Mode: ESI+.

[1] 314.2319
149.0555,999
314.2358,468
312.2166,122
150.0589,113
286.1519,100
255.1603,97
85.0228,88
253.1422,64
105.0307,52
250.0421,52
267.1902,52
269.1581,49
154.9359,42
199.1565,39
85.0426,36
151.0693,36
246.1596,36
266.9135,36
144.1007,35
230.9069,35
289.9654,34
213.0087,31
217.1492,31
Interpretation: The ion is C17H32NO4+. A better scan would help confirm this. Much of the strong signal is not assigned to this ion. Eluted at 3.3 min.

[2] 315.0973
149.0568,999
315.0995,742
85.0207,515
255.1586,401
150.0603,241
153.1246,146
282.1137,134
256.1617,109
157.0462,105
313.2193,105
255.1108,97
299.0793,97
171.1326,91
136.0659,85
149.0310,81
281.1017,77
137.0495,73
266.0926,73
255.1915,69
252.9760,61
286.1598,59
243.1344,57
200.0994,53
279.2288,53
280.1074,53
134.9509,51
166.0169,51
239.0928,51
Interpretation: Best ion formula, uncertain: C19H16NaO3+. Another ion of the same compound would help confirm this. Eluted at 3.3 min.

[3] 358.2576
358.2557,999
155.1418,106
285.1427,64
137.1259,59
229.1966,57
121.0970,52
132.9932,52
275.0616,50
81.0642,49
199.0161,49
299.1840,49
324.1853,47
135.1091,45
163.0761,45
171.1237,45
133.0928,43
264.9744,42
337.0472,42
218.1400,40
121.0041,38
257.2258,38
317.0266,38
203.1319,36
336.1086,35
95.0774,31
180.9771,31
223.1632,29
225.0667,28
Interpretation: Best ion formula, uncertain: C19H36NO5+. A better scan would help confirm this. Eluted at 3.4 min.

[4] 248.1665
231.1383,999 C12H23O2S+
153.1241,736
135.1147,206 C10H15+
171.1329,114
232.1433,90
111.1109,58
154.1264,45
97.0588,44
109.0959,43
207.0896,40
232.8858,34
81.0608,32
Interpretation: Best ion formula, uncertain: C12H26NO2S+. Another ion of the same compound would help confirm this. (p = 0.71). Eluted at 3.2 min.

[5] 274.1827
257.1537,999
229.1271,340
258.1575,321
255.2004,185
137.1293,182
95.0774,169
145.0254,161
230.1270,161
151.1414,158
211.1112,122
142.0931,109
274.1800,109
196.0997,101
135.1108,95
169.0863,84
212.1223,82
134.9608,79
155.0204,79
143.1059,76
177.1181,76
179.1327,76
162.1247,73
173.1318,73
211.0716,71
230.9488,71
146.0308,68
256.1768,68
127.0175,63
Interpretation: Precursor loses NH3 to 257.1537. By mass alone: 135.1108 C5H15N2O2+. No formula scored well. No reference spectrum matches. Eluted at 3.4 min.

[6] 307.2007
182.1148,999 C10H16NO2+
307.2012,678 precursor
247.1802,207 C15H23N2O+
183.1189,132
122.0919,128
248.1815,81
164.1055,66 C10H14NO+
289.1908,32
Interpretation: Likely formula C17H26N2O3 ([M+H]+, ion C17H27N2O3+). (p = 0.81). Eluted at 3.2 min.

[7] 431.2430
431.2442,999 precursor
255.2094,624 C19H27+
256.2132,131
273.2178,68 C19H29O+
147.1116,61
145.0987,39
165.0692,32 C13H9+
234.1707,28
159.0757,27
372.0403,26
351.0684,23
137.1265,23
175.1484,22
361.1238,21
131.0847,19
247.0562,19
306.9464,19
Interpretation: Best ion formula, uncertain: C25H35O6+. (p = 0.55). Eluted at 3.4 min.

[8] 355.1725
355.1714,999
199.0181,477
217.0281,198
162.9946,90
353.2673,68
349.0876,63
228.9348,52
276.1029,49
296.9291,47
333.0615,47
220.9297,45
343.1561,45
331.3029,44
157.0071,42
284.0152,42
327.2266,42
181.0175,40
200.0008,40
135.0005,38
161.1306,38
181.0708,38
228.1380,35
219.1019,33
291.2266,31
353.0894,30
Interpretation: The ion is C16H28NaO7+. A better scan would help confirm this. Eluted at 3.3 min.

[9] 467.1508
291.1188,999 C14H20NaO5+
467.1517,458 precursor
292.1220,180
199.0216,79
289.1743,72 C16H26NaO3+
337.1022,72
380.0298,58
123.0483,54
213.0666,52
258.0574,52
291.2196,50
431.1196,50
387.0139,49
367.8125,45
253.1541,43 C16H22NaO+
373.0389,43
387.1496,43
449.2891,41
465.1297,41
262.9164,38
273.2187,38
291.0678,38
448.1907,38
465.2818,38
225.1413,36
311.1609,34
427.0866,34
214.9965,32
Interpretation: Best ion formula, uncertain: C20H28NaO11+. (p = 0.53). Eluted at 3.4 min.

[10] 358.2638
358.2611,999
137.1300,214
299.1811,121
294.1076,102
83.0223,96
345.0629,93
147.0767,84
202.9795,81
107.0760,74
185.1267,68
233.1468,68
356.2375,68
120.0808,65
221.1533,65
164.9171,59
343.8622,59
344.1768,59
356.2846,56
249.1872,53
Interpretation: By mass alone: 120.0808 C8H10N+, 83.0223 C3H3N2O+. Possible markers: 120.0808 (phenylalanine immonium). No formula scored well. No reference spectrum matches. Eluted at 3.4 min.

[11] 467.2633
255.2097,999 C19H27+
273.2200,862 C19H29O+
256.2155,229
274.2215,229
291.2334,155 C19H31O2+
292.2316,132
291.1127,81
215.1662,79
441.4601,79
436.0001,76
185.1388,72
247.8553,70
327.0812,67
201.1694,61
177.1379,56
161.1293,52
159.1154,49 C12H15+
199.1417,47
328.0272,47
186.1309,45
253.2103,45
257.2366,45
299.1331,45
275.1975,43 C18H27O2+
288.8397,43
362.0784,43
135.1131,40
145.0985,40
Interpretation: Best ion formula, uncertain: C25H39O8+. Another ion of the same compound would help confirm this. (p = 0.82). Eluted at 3.4 min.

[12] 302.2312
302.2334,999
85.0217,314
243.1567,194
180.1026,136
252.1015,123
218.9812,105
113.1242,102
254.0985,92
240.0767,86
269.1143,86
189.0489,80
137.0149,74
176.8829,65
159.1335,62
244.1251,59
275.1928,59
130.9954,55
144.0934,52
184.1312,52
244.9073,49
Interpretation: The ion is C16H32NO4+. A better scan would help confirm this. Eluted at 3.2 min.

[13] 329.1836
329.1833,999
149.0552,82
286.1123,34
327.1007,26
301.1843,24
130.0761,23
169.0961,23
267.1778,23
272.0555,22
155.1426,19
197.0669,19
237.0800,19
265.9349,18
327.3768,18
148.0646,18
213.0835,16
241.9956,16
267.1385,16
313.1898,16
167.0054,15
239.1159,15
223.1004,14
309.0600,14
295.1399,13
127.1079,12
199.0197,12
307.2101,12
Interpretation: Best ion formula, uncertain: C17H26N2NaO3+. Another ion of the same compound would help confirm this. Eluted at 3.2 min.

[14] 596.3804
204.0837,999 C8H14NO5+
293.1815,380
186.0719,276
222.0957,199 C8H16NO6+
130.0611,146
168.0595,80
535.0255,75
229.1840,69
445.4142,69
510.0045,69
138.0470,64
339.2686,64 C24H35O+
419.1707,64
426.0939,64
457.5577,60
99.9795,57
356.1350,57 C16H22NO8+
144.0632,55 C6H10NO3+
145.0936,53
180.0955,53
230.9364,53
240.8497,53
422.2581,53
466.9746,53
136.9956,51
362.8688,51
413.0325,51
594.6696,51
Interpretation: Best ion formula, uncertain: C32H54NO9+. (p = 0.55). Eluted at 3.3 min.
Possible structures for C32H53NO9 [M+H]+ (probability): CC(=O)NC1C(OC2CCC3(C)C(C2)CC(O)C2C3CCC3(C)C(C(C)CCC(=O)O)CCC23)OC(CO)C(O)C1O 22%; CC(=O)NC1C(OC2CCC3(C)C(CCC4C3CC(O)C3(C)C(C(C)CCC(=O)O)CCC43)C2)OC(CO)C(O)C1O 11%; CC(=O)NC1C(OC2CCC3(C)C(C2)C(O)CC2C4CCC(C(C)CCC(=O)O)C4(C)CCC23)OC(CO)C(O)C1O 9%; CC(=O)NC1C(OC2CC3C4CCC(C(C)CCC(=O)O)C4(C)CCC3C3(C)CCC(O)CC23)OC(CO)C(O)C1O 4%; other 54%

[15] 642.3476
430.2963,999 C26H40NO4+
448.3037,923 C26H42NO5+
466.3174,744 C26H44NO6+
431.3011,675
449.2310,282
412.2877,276 C19H42NO8+
337.2467,248
450.3236,241 C26H44NO5+
256.9947,220
516.3666,207
337.1078,200
449.2971,200
467.3055,193
539.0220,193
599.2877,186
304.1862,179
472.0984,179
485.7608,179
355.2638,172 C24H35O2+
581.6518,172
599.1773,165
229.1638,158
296.2042,158 C13H30NO6+
412.2548,158 C18H38NO9+
294.2332,152
430.9310,152
532.0359,152
596.2776,152
Interpretation: Best ion formula, uncertain: C32H52NO12+. A better scan would help confirm this. (p = 0.71). Eluted at 3.2 min.
Possible structures for C32H51NO12 [M+H]+ (probability): CC(CCC(=O)NCC(=O)O)C1CCC2C3C(O)CC4CC(OC5OC(C(=O)O)C(O)C(O)C5O)CCC4(C)C3CC(O)C12C 25%; CC(CCC(=O)NCC(=O)O)C1CCC2C3CCC4CC(OC5OC(C(=O)O)C(O)C(O)C5O)CC(O)C4(C)C3CC(O)C12C 3%; other 72%

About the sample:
Organism: Homo sapiens
Mass spectrometer: maXis
This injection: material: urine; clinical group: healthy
Title: DrugMetabolism
Repository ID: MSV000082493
